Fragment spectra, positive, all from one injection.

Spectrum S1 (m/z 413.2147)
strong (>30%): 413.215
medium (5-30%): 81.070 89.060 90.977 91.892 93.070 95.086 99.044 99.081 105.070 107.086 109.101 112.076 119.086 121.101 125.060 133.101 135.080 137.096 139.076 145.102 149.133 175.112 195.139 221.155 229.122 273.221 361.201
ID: C19H34NaO8+; most likely C19H34O8 as [M+Na]+. No structure assigned. A better scan would help confirm this. Retention 3.7 min.
Peaks: 413.215 = C19H34NaO8+ precursor; 221.155 = C14H21O2+; 195.139 = C12H19O2+; 175.112 = C12H15O+; 149.133 = C11H17+; 145.102 = C11H13+; 139.076 = C8H11O2+; 137.096 = C9H13O+; 135.080 = C9H11O+; 133.101 = C10H13+; 125.060 = C7H9O2+; 121.101 = C9H13+; 119.086 = C9H11+; 109.101 = C8H13+; 107.086 = C8H11+; 105.070 = C8H9+; 99.081 = C6H11O+; 99.044 = C5H7O2+; 95.086 = C7H11+; 93.070 = C7H9+; 89.060 = C4H9O2+; 81.070 = C6H9+

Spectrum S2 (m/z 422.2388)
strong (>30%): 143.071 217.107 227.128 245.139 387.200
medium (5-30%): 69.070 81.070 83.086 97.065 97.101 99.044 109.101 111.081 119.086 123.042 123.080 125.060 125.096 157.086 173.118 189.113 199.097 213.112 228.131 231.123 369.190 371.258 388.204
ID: Ion formula probably C19H36NO9+. Retention 3.7 min.
Peaks: 369.190 = C19H29O7+; 245.139 = C12H21O5+; 231.123 = C11H19O5+; 227.128 = C12H19O4+; 217.107 = C10H17O5+; 213.112 = C11H17O4+; 199.097 = C10H15O4+; 189.113 = C9H17O4+; 173.118 = C9H17O3+; 157.086 = C8H13O3+; 143.071 = C7H11O3+; 125.096 = C8H13O+; 125.060 = C7H9O2+; 123.080 = C8H11O+; 119.086 = C9H11+; 111.081 = C7H11O+; 109.101 = C8H13+; 99.044 = C5H7O2+; 97.101 = C7H13+; 97.065 = C6H9O+; 83.086 = C6H11+; 81.070 = C6H9+; 69.070 = C5H9+

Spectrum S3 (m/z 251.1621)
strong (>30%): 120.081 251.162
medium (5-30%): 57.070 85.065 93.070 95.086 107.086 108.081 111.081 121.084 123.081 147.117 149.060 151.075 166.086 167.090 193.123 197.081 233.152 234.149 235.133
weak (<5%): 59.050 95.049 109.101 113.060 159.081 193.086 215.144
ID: Neutral losses: H2O to 233.152. Fragments with one fitting formula: 113.060 C6H9O2+, 111.081 C7H11O+, 109.101 C8H13+, 95.086 C7H11+, 85.065 C5H9O+, 59.050 C3H7O+, 57.070 C4H9+. Retention 3.7 min.

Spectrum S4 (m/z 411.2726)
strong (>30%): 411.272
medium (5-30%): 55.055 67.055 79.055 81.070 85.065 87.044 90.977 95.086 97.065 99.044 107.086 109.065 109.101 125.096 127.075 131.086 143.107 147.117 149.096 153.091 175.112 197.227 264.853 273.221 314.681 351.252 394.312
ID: Ion formula probably C21H40NaO6+. A better scan would help confirm this. Retention 3.7 min.
Peaks: 411.272 = C21H40NaO6+ precursor; 351.252 = C19H36NaO4+; 273.221 = C19H29O+; 197.227 = C14H29+; 175.112 = C12H15O+; 153.091 = C9H13O2+; 149.096 = C10H13O+; 147.117 = C11H15+; 143.107 = C8H15O2+; 131.086 = C10H11+; 127.075 = C7H11O2+; 125.096 = C8H13O+; 109.101 = C8H13+; 109.065 = C7H9O+; 107.086 = C8H11+; 99.044 = C5H7O2+; 97.065 = C6H9O+; 95.086 = C7H11+; 87.044 = C4H7O2+; 85.065 = C5H9O+; 81.070 = C6H9+; 79.055 = C6H7+; 67.055 = C5H7+; 55.055 = C4H7+

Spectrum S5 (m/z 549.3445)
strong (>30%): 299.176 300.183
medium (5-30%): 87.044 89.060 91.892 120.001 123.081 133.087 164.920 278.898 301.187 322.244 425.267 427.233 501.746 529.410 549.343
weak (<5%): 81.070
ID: C32H45N4O4+; most likely C32H44N4O4 as [M+H]+. No structure assigned. Class: Tetrapyrroles and derivatives. A better scan would help confirm this. Retention 3.8 min.
Peaks: 549.343 = C32H45N4O4+ precursor; 300.183 = C18H24N2O2+•; 299.176 = C18H23N2O2+; 123.081 = C8H11O+; 87.044 = C4H7O2+; 81.070 = C6H9+

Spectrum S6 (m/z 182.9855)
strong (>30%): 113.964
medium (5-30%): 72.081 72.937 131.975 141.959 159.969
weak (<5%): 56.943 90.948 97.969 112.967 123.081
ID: Reads as inorganic or metal-containing ion. Retention 3.8 min.

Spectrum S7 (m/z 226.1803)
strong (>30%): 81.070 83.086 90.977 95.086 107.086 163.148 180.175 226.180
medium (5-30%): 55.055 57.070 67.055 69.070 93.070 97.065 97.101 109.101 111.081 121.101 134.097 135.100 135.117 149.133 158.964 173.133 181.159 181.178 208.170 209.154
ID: Ion formula probably C13H24NO2+. Retention 3.8 min.
Peaks: 226.180 = C13H24NO2+ precursor; 209.154 = C13H21O2+; 208.170 = C13H22NO+; 181.159 = C12H21O+; 180.175 = C12H22N+; 173.133 = C13H17+; 163.148 = C12H19+; 149.133 = C11H17+; 135.117 = C10H15+; 121.101 = C9H13+; 111.081 = C7H11O+; 109.101 = C8H13+; 107.086 = C8H11+; 97.101 = C7H13+; 97.065 = C6H9O+; 95.086 = C7H11+; 93.070 = C7H9+; 83.086 = C6H11+; 81.070 = C6H9+; 69.070 = C5H9+; 67.055 = C5H7+; 57.070 = C4H9+; 55.055 = C4H7+

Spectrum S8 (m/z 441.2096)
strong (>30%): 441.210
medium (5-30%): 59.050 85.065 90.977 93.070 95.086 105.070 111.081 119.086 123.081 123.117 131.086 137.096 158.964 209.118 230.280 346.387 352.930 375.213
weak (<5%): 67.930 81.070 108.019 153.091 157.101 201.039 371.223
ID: C20H34NaO9+; most likely C20H34O9 as [M+Na]+. No structure assigned. A better scan would help confirm this. Retention 3.9 min.
Peaks: 441.210 = C20H34NaO9+ precursor; 209.118 = C12H17O3+; 201.039 = C8H9O6+; 157.101 = C12H13+; 153.091 = C9H13O2+; 137.096 = C9H13O+; 131.086 = C10H11+; 123.117 = C9H15+; 123.081 = C8H11O+; 119.086 = C9H11+; 111.081 = C7H11O+; 105.070 = C8H9+; 95.086 = C7H11+; 93.070 = C7H9+; 85.065 = C5H9O+; 81.070 = C6H9+; 59.050 = C3H7O+

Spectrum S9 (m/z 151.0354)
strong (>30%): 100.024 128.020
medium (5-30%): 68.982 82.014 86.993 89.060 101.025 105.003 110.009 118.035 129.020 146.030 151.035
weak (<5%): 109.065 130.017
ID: Probably not a sample metabolite as such: magnesium adduct ion, MgC5H7N2O2+. Retention 3.9 min.

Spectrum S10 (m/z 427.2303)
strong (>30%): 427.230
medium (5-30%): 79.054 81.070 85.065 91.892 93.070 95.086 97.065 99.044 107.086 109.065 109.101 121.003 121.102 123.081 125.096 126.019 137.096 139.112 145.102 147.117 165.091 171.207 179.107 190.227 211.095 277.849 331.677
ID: Ion formula probably C20H36NaO8+. A better scan would help confirm this. Retention 3.9 min.
Peaks: 427.230 = C20H36NaO8+ precursor; 211.095 = C9H16NaO4+; 179.107 = C11H15O2+; 165.091 = C10H13O2+; 147.117 = C11H15+; 145.102 = C11H13+; 139.112 = C9H15O+; 137.096 = C9H13O+; 125.096 = C8H13O+; 123.081 = C8H11O+; 121.102 = C9H13+; 109.101 = C8H13+; 109.065 = C7H9O+; 107.086 = C8H11+; 99.044 = C5H7O2+; 97.065 = C6H9O+; 95.086 = C7H11+; 93.070 = C7H9+; 85.065 = C5H9O+; 81.070 = C6H9+; 79.054 = C6H7+

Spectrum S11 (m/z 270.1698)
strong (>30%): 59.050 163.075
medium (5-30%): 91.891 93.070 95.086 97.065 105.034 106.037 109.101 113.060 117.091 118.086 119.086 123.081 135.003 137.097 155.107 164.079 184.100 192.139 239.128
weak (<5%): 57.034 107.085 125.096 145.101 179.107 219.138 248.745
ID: Fragments with one fitting formula: 155.107 C9H15O2+, 137.097 C9H13O+, 123.081 C8H11O+, 119.086 C9H11+, 118.086 C5H12NO2+, 117.091 C6H13O2+, 113.060 C6H9O2+, 109.101 C8H13+, 97.065 C6H9O+, 95.086 C7H11+, 93.070 C7H9+, 59.050 C3H7O+. Ranked ion formulas (unconfirmed): C14H24NO4+ (70% of fragment height). Retention 3.9 min.

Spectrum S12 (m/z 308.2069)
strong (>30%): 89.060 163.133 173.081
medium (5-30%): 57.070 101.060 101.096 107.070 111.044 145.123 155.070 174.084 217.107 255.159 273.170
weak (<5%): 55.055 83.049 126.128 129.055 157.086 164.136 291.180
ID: The ion is C14H30NO6+. Retention 3.9 min.
Peaks: 273.170 = C14H25O5+; 255.159 = C14H23O4+; 163.133 = C8H19O3+; 155.070 = C8H11O3+; 145.123 = C8H17O2+; 129.055 = C6H9O3+; 111.044 = C6H7O2+; 107.070 = C4H11O3+; 101.096 = C6H13O+; 101.060 = C5H9O2+; 89.060 = C4H9O2+; 57.070 = C4H9+; 55.055 = C4H7+

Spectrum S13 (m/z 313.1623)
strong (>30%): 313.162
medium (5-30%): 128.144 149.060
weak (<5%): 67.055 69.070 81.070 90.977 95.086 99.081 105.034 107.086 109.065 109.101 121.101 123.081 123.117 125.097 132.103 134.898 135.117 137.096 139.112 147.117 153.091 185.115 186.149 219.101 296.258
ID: C14H26NaO6+; most likely C14H26O6 as [M+Na]+. No structure assigned. Another ion of the same compound would help confirm this. Retention 3.9 min.
Peaks: 313.162 = C14H26NaO6+ precursor; 185.115 = C8H18NaO3+; 153.091 = C9H13O2+; 149.060 = C9H9O2+; 147.117 = C11H15+; 139.112 = C9H15O+; 137.096 = C9H13O+; 135.117 = C10H15+; 125.097 = C8H13O+; 123.117 = C9H15+; 123.081 = C8H11O+; 121.101 = C9H13+; 109.101 = C8H13+; 109.065 = C7H9O+; 107.086 = C8H11+; 105.034 = C7H5O+; 99.081 = C6H11O+; 95.086 = C7H11+; 81.070 = C6H9+; 69.070 = C5H9+; 67.055 = C5H7+

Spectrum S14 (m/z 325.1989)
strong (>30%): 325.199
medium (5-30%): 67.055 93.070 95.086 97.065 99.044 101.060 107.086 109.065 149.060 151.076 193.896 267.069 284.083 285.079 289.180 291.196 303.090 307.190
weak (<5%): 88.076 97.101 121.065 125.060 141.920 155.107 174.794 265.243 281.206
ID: The ion is C16H30NaO5+. Another ion of the same compound would help confirm this. Retention 3.9 min.

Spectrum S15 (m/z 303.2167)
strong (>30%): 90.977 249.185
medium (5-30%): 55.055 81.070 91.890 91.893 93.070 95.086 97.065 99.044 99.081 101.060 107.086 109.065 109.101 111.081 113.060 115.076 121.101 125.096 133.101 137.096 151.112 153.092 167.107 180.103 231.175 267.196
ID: C16H31O5+; most likely C16H30O5 as [M+H]+. No structure assigned. Retention 4.0 min.
Peaks: 267.196 = C16H27O3+; 249.185 = C16H25O2+; 231.175 = C16H23O+; 153.092 = C9H13O2+; 151.112 = C10H15O+; 137.096 = C9H13O+; 133.101 = C10H13+; 125.096 = C8H13O+; 121.101 = C9H13+; 115.076 = C6H11O2+; 113.060 = C6H9O2+; 111.081 = C7H11O+; 109.101 = C8H13+; 109.065 = C7H9O+; 107.086 = C8H11+; 101.060 = C5H9O2+; 99.081 = C6H11O+; 99.044 = C5H7O2+; 97.065 = C6H9O+; 95.086 = C7H11+; 93.070 = C7H9+; 81.070 = C6H9+; 55.055 = C4H7+

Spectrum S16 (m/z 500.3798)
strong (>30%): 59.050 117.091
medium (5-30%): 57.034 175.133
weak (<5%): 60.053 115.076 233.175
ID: [M+NH4]+ of C24H50O9, probably PPG (8), CC(O)COC(C)COC(C)COC(C)COC(C)COC(C)COC(C)COC(C)CO. Class: Organooxygen compounds. Retention 4.0 min.
Possible structures for C24H50O9 [M+NH4]+ (probability): PPG (8), CC(O)COC(C)COC(C)COC(C)COC(C)COC(C)COC(C)COC(C)CO (0.72); CC(O)COC(C)COC(C)COC(C)COCC(C)OCC(C)OCC(C)OCC(C)O (0.06); not listed (0.22)
Peaks: 175.133 = C9H19O3+; 117.091 = C6H13O2+; 59.050 = C3H7O+; 57.034 = C3H5O+

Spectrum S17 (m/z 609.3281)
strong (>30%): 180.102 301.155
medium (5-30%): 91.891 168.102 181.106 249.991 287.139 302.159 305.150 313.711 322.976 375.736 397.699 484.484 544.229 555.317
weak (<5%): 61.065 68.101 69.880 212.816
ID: C33H45N4O7+; most likely C33H44N4O7 as [M+H]+. No structure assigned. Class: Tetrapyrroles and derivatives. A better scan would help confirm this. Retention 4.0 min.
Peaks: 555.317 = C30H43N4O6+; 305.150 = C16H21N2O4+; 301.155 = C17H21N2O3+; 287.139 = C16H19N2O3+; 180.102 = C10H14NO2+; 168.102 = C9H14NO2+; 61.065 = C3H9O+

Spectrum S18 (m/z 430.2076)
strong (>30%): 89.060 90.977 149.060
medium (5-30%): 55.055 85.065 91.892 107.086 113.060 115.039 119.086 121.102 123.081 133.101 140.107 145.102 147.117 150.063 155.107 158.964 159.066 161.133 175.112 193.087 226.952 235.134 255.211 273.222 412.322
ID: C20H32NO9+; most likely C20H28O9 as [M+NH4]+. No structure assigned. A better scan would help confirm this. Retention 4.0 min.
Peaks: 255.211 = C19H27+; 235.134 = C14H19O3+; 193.087 = C11H13O3+; 175.112 = C12H15O+; 161.133 = C12H17+; 159.066 = C7H11O4+; 155.107 = C9H15O2+; 149.060 = C9H9O2+; 147.117 = C11H15+; 145.102 = C11H13+; 133.101 = C10H13+; 123.081 = C8H11O+; 121.102 = C9H13+; 119.086 = C9H11+; 115.039 = C5H7O3+; 113.060 = C6H9O2+; 107.086 = C8H11+; 89.060 = C4H9O2+; 85.065 = C5H9O+; 55.055 = C4H7+

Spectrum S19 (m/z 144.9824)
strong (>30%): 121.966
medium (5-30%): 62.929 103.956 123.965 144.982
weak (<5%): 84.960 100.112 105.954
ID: Reads as inorganic or metal-containing ion. Retention 4.1 min.

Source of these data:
Source: Homo sapiens
MS platform: Q Exactive
Study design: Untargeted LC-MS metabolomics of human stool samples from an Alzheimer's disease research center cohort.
Material: stool
Title: U19 Stanford ADRC Samples
MassIVE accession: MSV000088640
